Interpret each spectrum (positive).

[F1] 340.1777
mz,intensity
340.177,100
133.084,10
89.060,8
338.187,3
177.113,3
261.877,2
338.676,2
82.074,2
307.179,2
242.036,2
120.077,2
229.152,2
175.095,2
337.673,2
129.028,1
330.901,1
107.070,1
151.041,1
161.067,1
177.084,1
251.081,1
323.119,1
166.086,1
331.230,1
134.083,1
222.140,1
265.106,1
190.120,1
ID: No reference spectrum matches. Formula: undetermined. Fragments with one fitting formula: 166.086 C9H12NO2+, 107.070 C4H11O3+. Observed at 118 s.

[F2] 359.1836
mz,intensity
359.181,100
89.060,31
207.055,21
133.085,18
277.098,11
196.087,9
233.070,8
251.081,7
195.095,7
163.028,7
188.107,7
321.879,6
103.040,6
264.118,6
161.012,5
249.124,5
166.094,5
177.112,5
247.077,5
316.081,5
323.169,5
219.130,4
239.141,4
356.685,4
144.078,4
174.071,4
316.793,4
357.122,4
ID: Tentative composition C21H27O5+. This scan alone may not settle the call. Observed at 129 s.

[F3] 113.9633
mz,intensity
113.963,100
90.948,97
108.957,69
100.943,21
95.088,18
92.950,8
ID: Reads as inorganic or metal-containing ion. Observed at 127 s.

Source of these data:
Species: Homo sapiens
Mass spectrometer: maXis
Preparation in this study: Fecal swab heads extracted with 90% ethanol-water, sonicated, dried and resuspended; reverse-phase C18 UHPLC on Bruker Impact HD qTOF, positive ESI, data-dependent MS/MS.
Extract: 90% ethanol-water
Material: feces (swab extract)
Dataset: AMG Veg 500 09222016
